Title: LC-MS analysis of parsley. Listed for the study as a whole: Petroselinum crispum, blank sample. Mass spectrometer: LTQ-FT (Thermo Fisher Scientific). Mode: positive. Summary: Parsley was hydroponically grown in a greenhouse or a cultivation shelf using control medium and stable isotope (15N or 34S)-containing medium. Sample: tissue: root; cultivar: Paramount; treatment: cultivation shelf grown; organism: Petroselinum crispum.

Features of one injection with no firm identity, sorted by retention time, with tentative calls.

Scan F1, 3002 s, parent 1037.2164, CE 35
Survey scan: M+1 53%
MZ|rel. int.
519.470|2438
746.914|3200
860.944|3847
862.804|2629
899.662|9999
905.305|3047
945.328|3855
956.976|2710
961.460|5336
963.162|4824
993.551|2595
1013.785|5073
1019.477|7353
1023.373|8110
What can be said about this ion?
Best ion formula, uncertain: C48H45O26+. A better scan would help confirm this. Much of the strong signal is not assigned to this ion.

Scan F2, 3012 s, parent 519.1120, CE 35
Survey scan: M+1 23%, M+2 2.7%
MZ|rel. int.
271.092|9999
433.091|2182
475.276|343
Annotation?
Best ion formula, uncertain: C24H23O13+. A better scan would help confirm this. Much of the strong signal is not assigned to this ion.

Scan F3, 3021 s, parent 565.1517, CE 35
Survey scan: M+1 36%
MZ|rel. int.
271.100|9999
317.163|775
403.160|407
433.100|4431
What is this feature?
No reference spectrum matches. Ranked ion formulas (unconfirmed): C21H29N2O16+ (score 0.26, explains 89%).

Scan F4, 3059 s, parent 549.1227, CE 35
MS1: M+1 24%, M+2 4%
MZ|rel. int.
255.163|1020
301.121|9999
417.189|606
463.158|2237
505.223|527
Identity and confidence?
Best ion formula, uncertain: C25H25O14+. A better scan would help confirm this.
Peak formulas, by exact mass: 301.121 = C21H17O2+
Possible structures (probability): Peonidin 3-(6''-malonyl-glucoside), COc1cc(-c2[o+]c3cc(O)cc(O)c3cc2OC2OC(COC(=O)CC(=O)O)C(O)C(O)C2O)ccc1O as [M]+ 0.12; Luteolin 4'-methyl ether 7-(6''-malonylglucoside), COc1ccc(-c2cc(=O)c3c(O)cc(OC4OC(COC(=O)CC(=O)O)C(O)C(O)C4O)cc3o2)cc1O as [M+H]+ 0.04; Chrysoeriol 7-O-(6''-malonyl-glucoside), COc1cc(-c2cc(=O)c3c(O)cc(OC4OC(COC(=O)CC(=O)O)C(O)C(O)C4O)cc3o2)ccc1O as [M+H]+ 0.04; COc1c(OC2OC(COC(=O)CC(=O)O)C(O)C(O)C2O)cc2occ(-c3ccc(O)cc3)c(=O)c2c1O as [M+H]+ 0.03; something else 0.77

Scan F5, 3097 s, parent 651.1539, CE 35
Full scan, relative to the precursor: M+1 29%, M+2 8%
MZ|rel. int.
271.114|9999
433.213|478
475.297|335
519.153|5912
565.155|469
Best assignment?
Ion formula C29H31O17+; adduct and structure open. A better scan would help confirm this.

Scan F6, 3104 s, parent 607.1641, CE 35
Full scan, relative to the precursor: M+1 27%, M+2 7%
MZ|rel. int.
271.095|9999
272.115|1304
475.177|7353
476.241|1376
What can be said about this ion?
Best ion formula, uncertain: C28H31O15+. A better scan would help confirm this. Much of the strong signal is not assigned to this ion.

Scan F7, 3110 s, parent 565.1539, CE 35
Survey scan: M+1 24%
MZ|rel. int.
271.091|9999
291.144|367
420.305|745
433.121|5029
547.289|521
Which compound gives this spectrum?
Ion formula C26H29O14+; adduct and structure open. A better scan would help confirm this. Much of the strong signal is not assigned to this ion.

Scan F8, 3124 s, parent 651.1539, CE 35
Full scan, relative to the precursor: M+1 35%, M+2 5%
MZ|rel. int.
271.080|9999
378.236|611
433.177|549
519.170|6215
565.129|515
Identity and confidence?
Ion formula C29H31O17+; adduct and structure open. A better scan would help confirm this.

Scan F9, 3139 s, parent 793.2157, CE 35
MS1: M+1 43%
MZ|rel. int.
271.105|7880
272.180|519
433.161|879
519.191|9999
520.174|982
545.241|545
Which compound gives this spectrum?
Best ion formula, uncertain: C34H42NaO20+. A better scan would help confirm this.

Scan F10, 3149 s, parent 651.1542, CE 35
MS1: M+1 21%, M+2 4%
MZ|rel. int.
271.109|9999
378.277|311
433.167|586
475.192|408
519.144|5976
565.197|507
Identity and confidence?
Ion formula C29H31O17+; adduct and structure open. A better scan would help confirm this. Much of the strong signal is not assigned to this ion.

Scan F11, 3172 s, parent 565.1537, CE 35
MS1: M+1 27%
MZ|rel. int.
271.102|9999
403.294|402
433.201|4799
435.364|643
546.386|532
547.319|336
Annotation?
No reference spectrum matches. Ranked ion formulas (unconfirmed): C30H31O7P2+ (score 0.13, explains 55%).

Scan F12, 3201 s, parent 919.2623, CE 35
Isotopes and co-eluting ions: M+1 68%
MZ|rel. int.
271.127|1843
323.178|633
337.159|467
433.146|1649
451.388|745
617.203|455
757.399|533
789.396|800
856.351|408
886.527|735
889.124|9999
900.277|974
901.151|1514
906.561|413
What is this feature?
Best ion formula, uncertain: C44H48NaO20+. Much of the strong signal is not assigned to this ion.

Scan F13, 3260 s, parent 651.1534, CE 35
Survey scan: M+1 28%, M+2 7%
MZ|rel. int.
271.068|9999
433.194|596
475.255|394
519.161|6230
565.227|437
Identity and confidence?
Ion formula C29H31O17+; adduct and structure open. A better scan would help confirm this.

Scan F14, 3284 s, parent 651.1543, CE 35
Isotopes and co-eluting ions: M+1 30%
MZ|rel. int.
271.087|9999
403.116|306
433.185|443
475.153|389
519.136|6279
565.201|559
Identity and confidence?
Ion formula C29H31O17+; adduct and structure open. A better scan would help confirm this. Much of the strong signal is not assigned to this ion.

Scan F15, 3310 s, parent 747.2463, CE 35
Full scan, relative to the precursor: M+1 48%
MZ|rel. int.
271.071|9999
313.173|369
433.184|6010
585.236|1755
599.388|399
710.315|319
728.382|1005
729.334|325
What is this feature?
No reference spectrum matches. Ranked ion formulas (unconfirmed): C47H36N2NaO6+ (score 0.67, explains 63%). Top candidate: [M+Na]+ of C47H36N2O6.

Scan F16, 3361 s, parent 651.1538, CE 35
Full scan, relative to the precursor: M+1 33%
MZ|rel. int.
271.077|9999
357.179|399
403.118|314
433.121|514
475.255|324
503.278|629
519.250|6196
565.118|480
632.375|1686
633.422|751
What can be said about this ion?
Ion formula C29H31O17+; adduct and structure open. A better scan would help confirm this.

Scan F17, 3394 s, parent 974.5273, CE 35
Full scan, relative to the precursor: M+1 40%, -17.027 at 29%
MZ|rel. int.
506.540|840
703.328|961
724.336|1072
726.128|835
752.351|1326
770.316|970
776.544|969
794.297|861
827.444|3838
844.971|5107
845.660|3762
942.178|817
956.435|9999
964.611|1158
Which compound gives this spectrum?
Best ion formula, uncertain: C48H80NO19+. A better scan would help confirm this. Much of the strong signal is not assigned to this ion.

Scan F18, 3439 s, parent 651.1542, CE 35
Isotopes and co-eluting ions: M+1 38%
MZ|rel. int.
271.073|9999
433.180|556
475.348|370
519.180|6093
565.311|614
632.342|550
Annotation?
Ion formula C29H31O17+; adduct and structure open. A better scan would help confirm this.

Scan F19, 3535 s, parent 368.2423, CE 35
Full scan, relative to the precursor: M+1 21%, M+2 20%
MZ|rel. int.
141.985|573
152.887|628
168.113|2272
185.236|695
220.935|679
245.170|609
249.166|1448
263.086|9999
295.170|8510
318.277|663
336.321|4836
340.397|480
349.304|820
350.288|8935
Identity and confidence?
Best ion formula, uncertain: C20H34NO5+. A better scan would help confirm this. Much of the strong signal is not assigned to this ion.

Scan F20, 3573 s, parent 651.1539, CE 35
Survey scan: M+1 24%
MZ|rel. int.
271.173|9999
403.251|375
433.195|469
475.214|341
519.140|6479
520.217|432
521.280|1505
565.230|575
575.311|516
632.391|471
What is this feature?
Ion formula C29H31O17+; adduct and structure open. A better scan would help confirm this. Much of the strong signal is not assigned to this ion.

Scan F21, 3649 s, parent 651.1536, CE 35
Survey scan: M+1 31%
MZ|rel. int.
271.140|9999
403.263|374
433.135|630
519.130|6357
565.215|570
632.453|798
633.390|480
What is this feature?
Ion formula C29H31O17+; adduct and structure open. A better scan would help confirm this.

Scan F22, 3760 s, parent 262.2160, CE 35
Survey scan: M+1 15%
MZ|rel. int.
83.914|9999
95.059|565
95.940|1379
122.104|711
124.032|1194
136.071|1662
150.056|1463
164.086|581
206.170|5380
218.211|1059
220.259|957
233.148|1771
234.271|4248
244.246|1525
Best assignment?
Best ion formula, uncertain: C17H28NO+. Another ion of the same compound would help confirm this. Much of the strong signal is not assigned to this ion.

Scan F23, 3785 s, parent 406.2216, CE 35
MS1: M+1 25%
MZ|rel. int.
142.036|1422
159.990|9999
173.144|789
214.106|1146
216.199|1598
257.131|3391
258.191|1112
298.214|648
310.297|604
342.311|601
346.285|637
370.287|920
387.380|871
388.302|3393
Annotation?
Best ion formula, uncertain: C22H32NO6+. A better scan would help confirm this. Much of the strong signal is not assigned to this ion.

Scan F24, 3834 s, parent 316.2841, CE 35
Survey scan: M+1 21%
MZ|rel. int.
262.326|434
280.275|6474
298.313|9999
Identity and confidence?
Best ion formula, uncertain: C18H38NO3+. A better scan would help confirm this. Much of the strong signal is not assigned to this ion.

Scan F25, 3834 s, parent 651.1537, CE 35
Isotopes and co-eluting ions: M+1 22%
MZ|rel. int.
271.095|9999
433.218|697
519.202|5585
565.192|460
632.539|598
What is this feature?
Ion formula C29H31O17+; adduct and structure open. A better scan would help confirm this.

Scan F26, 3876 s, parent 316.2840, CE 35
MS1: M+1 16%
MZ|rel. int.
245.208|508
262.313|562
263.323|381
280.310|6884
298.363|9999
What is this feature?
Best ion formula, uncertain: C18H38NO3+. A better scan would help confirm this. Much of the strong signal is not assigned to this ion.

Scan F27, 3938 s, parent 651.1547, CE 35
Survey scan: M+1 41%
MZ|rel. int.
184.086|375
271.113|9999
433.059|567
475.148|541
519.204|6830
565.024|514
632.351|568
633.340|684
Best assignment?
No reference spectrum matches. Ranked ion formulas (unconfirmed): C37H26F3N2O4S+ (score 0.36, explains 64%).

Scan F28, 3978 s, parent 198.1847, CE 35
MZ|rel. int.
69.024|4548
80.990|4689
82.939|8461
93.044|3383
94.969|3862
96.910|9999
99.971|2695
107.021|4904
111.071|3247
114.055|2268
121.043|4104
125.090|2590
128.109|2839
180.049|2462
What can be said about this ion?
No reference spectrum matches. No formula scored well.

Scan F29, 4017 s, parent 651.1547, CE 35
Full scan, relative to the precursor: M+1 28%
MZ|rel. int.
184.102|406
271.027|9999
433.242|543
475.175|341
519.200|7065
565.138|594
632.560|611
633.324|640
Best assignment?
Ion formula C29H31O17+; adduct and structure open. A better scan would help confirm this. Much of the strong signal is not assigned to this ion.
